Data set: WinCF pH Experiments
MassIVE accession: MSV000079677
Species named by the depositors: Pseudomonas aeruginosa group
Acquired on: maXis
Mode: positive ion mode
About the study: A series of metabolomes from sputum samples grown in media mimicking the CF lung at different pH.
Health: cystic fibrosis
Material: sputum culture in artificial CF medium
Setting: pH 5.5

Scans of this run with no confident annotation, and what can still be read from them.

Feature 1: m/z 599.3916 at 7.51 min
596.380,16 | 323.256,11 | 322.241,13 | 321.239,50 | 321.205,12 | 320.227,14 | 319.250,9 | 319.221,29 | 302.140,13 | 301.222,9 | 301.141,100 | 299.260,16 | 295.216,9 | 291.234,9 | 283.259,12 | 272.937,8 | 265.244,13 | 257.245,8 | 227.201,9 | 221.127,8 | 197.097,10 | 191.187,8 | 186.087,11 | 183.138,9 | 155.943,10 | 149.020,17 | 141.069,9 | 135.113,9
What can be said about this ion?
Low-mass fragments fit 141.069 C11H9+.

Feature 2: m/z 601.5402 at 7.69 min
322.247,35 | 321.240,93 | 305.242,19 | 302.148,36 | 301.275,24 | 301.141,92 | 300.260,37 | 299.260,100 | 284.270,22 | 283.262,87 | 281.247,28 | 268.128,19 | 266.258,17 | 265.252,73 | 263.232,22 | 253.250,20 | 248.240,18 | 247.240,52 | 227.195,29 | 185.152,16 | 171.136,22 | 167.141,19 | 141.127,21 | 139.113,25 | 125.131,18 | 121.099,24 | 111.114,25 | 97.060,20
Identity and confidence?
Ion formula probably C36H73O6+.

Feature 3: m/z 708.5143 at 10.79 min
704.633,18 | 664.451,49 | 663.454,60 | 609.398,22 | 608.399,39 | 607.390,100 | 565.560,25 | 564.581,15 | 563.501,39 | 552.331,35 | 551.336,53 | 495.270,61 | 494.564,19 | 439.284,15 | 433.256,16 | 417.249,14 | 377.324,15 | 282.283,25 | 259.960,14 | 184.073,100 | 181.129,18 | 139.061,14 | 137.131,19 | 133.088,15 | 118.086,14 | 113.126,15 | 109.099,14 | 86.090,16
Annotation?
Precursor loses C2H7N to 663.454. Low-mass fragments fit 118.086 C5H12NO2+.

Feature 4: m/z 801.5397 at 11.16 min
799.481,8 | 663.460,11 | 662.609,7 | 607.383,10 | 553.333,7 | 552.330,6 (C26H51NO9P+) | 384.274,7 (C21H38NO5+) | 284.264,7 | 247.238,7 (C13H31N2O2+) | 185.075,9 | 184.099,8 | 184.072,100 | 184.010,6 | 151.048,7 | 143.079,13 | 141.098,15 | 141.067,11 (C4H14O3P+) | 140.079,16 | 139.094,13 | 138.100,13 | 138.068,7 | 137.106,15 | 136.081,9 | 136.022,7 | 135.093,7 | 125.069,6 | 124.994,10 | 121.065,28 (C8H9O+)
Identity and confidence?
A weak lead: PC 34:5;O2, C42H74NO10P, [M+NH4]+. (p = 0.57)

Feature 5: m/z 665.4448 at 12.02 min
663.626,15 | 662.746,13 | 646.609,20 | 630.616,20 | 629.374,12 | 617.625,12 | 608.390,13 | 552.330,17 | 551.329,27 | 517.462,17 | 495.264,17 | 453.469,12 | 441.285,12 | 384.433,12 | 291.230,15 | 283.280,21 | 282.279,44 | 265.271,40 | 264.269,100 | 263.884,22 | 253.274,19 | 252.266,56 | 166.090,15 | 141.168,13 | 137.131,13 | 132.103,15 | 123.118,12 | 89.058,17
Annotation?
Low-mass fragments fit 123.118 C9H15+.

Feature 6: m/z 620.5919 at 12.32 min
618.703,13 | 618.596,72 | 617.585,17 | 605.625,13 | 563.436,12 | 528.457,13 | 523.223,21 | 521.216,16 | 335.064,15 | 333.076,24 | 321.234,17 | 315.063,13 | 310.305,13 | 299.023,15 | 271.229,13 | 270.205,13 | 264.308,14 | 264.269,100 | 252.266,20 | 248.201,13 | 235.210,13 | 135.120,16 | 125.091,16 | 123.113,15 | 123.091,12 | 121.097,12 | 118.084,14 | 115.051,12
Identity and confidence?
Low-mass fragments fit 123.091 C7H11N2+, 121.097 C4H13N2O2+.
